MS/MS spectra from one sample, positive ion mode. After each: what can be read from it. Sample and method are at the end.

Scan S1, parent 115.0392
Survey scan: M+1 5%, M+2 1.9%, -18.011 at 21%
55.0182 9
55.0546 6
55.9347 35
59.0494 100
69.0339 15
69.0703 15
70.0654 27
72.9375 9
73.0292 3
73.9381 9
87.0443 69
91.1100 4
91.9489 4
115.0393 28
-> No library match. No confident formula. Precursor loses CO to 87.0443, CH2O2 to 69.0339. Retention time: 0.1 min. CE 40.

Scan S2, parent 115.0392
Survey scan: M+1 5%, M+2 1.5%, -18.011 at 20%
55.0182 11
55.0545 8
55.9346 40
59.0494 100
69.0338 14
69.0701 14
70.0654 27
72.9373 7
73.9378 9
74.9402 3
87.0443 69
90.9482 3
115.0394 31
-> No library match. No confident formula. Precursor loses CO to 87.0443, CH2O2 to 69.0338, C2H4O2 to 55.0182. Retention time: 0.2 min. CE 40.

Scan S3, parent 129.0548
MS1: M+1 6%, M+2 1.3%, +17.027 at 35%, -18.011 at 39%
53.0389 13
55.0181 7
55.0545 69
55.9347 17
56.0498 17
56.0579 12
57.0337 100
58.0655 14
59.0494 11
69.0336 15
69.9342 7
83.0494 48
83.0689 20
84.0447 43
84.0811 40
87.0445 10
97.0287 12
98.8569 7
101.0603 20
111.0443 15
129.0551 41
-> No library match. No confident formula. Precursor loses H2O to 111.0443, CO to 101.0603, CH2O2 to 83.0494, C2H2O3 to 55.0545. Retention time: 0.1 min. CE 40.

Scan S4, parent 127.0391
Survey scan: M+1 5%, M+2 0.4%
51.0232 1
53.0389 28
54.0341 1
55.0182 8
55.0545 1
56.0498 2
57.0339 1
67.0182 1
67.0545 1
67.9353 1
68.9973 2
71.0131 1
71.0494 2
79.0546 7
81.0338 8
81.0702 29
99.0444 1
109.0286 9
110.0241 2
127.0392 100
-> The ion is C6H7O3+. Class: Pyrans. Retention time: 0.3 min. CE 40.
Fragment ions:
127.0392 C6H7O3+ precursor
109.0286 C6H5O2+ (loss of H2O)
99.0444 C5H7O2+ (loss of CO)
81.0338 C5H5O+ (loss of CH2O2)
71.0494 C4H7O+ (loss of C2O2)
71.0131 C3H3O2+ (loss of C3H4O)
68.9973 C3HO2+ (loss of C3H6O)
67.0182 C4H3O+ (loss of C2H4O2)
55.0545 C4H7+ (loss of C2O3)
55.0182 C3H3O+ (loss of C3H4O2)
53.0389 C4H5+ (loss of C2H2O3)
51.0232 C4H3+ (loss of C2H4O3)

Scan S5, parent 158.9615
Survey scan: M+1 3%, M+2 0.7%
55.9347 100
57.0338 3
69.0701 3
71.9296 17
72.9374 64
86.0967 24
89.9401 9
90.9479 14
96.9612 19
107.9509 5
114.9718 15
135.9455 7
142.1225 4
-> Likely inorganic or metal-containing ion. Retention time: 0.2 min. CE 40.

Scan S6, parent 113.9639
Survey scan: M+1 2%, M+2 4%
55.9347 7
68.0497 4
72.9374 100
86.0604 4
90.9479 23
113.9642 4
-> Reads as iron adduct ion (FeC2H4NO+). Retention time: 0.2 min. CE 40.

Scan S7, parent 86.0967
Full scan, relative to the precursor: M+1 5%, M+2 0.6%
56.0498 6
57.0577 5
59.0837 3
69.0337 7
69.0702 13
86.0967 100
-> Ion formula probably C5H12N+. Retention time: 0.2 min. CE 40.
Fragment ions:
86.0967 C5H12N+ precursor
69.0702 C5H9+ (loss of NH3)
56.0498 C3H6N+ (loss of C2H6)
Chance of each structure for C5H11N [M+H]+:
pent-1-en-2-amine, C=C(N)CCC: 0.13
Piperidine, C1CCNCC1: 0.09
3-methylbutan-2-imine, CC(=N)C(C)C: 0.08
3-methylbut-1-en-1-amine, CC(C)C=CN: 0.06
Cyclopentylamine, NC1CCCC1: 0.03
not listed: 0.61

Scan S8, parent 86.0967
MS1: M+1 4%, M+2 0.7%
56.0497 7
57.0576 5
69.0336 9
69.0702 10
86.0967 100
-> Ion C5H12N+, likely [M+H]+ of C5H11N; structure open. Retention time: 0.1 min. CE 40.
Fragment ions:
86.0967 C5H12N+ precursor
69.0702 C5H9+ (loss of NH3)
56.0497 C3H6N+ (loss of C2H6)

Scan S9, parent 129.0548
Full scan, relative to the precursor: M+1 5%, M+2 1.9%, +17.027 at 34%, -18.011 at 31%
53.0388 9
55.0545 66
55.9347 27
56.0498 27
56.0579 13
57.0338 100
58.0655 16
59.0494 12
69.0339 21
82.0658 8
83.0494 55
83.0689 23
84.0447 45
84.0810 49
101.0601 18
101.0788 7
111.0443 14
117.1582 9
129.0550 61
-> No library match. No confident formula. Precursor loses CO to 101.0601, CH2O2 to 83.0494, C2H4O2 to 69.0339, C2H2O3 to 55.0545. Retention time: 0.4 min. CE 40.

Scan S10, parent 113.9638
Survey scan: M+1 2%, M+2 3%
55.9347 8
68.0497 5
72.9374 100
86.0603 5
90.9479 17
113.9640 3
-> Reads as iron adduct ion (FeC2H4NO+). Retention time: 0.3 min. CE 40.

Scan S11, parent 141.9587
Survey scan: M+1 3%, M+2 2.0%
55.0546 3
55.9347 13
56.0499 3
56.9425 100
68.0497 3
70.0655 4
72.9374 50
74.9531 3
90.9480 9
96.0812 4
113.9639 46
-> Likely inorganic or metal-containing ion. Retention time: 0.2 min. CE 40.

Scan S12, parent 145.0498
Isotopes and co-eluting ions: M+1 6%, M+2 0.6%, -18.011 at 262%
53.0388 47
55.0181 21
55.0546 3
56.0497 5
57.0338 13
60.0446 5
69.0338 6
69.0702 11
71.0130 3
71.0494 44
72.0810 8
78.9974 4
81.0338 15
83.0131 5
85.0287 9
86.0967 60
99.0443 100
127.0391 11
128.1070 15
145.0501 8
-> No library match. No confident formula. Precursor loses H2O to 127.0391, CH2O2 to 99.0443, CH2O2 + H2O to 81.0338, C2H2O3 to 71.0494. Retention time: 0.2 min. CE 40.

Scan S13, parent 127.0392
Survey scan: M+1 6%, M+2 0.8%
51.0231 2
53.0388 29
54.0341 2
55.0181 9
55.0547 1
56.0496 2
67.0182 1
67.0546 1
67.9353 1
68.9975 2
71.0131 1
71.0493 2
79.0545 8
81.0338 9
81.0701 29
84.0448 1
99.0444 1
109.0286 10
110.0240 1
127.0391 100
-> The ion is C6H7O3+. Class: Pyrans. Retention time: 0.0 min. CE 40.
Fragment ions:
127.0391 C6H7O3+ precursor
109.0286 C6H5O2+ (loss of H2O)
99.0444 C5H7O2+ (loss of CO)
81.0338 C5H5O+ (loss of CH2O2)
71.0493 C4H7O+ (loss of C2O2)
71.0131 C3H3O2+ (loss of C3H4O)
68.9975 C3HO2+ (loss of C3H6O)
67.0182 C4H3O+ (loss of C2H4O2)
55.0181 C3H3O+ (loss of C3H4O2)
53.0388 C4H5+ (loss of C2H2O3)
51.0231 C4H3+ (loss of C2H4O3)

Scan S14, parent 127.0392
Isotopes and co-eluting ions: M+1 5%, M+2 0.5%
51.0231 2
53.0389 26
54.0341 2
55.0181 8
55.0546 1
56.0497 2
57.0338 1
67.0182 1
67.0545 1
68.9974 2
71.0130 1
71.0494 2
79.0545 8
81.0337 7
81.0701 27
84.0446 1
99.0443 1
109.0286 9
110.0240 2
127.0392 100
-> The ion is C6H7O3+. Class: Pyrans. Retention time: 0.2 min. CE 40.
Fragment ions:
127.0392 C6H7O3+ precursor
109.0286 C6H5O2+ (loss of H2O)
81.0337 C5H5O+ (loss of CH2O2)
71.0494 C4H7O+ (loss of C2O2)
71.0130 C3H3O2+ (loss of C3H4O)
68.9974 C3HO2+ (loss of C3H6O)
67.0182 C4H3O+ (loss of C2H4O2)
55.0181 C3H3O+ (loss of C3H4O2)
53.0389 C4H5+ (loss of C2H2O3)
51.0231 C4H3+ (loss of C2H4O3)

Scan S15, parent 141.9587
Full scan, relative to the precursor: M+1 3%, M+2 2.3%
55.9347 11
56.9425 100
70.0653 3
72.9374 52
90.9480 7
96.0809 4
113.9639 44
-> Likely inorganic or metal-containing ion. Retention time: 0.3 min. CE 40.

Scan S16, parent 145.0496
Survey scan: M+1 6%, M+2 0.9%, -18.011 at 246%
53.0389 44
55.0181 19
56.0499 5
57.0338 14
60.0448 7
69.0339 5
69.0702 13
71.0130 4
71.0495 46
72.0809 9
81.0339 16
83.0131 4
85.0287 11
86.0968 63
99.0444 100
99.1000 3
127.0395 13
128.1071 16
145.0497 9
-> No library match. No confident formula. Precursor loses H2O to 127.0395, CH2O2 to 99.0444, CH2O2 + H2O to 81.0339, C2H2O3 to 71.0495. Retention time: 0.0 min. CE 40.

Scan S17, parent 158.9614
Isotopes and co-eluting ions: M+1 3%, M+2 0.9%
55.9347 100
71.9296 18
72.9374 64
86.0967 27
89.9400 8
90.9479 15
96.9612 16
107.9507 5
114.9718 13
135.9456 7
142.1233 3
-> Likely inorganic or metal-containing ion. Retention time: 0.4 min. CE 40.

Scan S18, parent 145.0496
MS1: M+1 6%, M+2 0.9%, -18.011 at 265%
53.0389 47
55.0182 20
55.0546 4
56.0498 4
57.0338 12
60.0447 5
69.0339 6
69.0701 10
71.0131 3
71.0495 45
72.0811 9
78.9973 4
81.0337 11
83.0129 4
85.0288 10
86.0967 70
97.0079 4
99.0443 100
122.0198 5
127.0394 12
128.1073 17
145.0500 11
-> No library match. No confident formula. Precursor loses H2O to 127.0394, CH2O2 to 99.0443, CH2O2 + H2O to 81.0337, C2H2O3 to 71.0495. Retention time: 0.3 min. CE 40.

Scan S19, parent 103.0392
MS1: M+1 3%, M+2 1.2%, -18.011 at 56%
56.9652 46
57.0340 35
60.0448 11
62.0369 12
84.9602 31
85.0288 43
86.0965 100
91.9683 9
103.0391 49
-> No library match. No confident formula. Precursor loses H2O to 85.0288, CH2O2 to 57.0340. Retention time: 0.2 min. CE 40.

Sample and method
Sample origin: Homo sapiens
MS platform: Thermo Fusion Tribrid Orbitrap
Extract: 80% methanol with 0.1% formic acid
Material: feces
Sample: treatment: defined diet; chromatography: Reversed phase; BEH C18 column (2.1 × 100 mm, 1.7 µm particle size; )
Title: Global profiling for human feces
Accession: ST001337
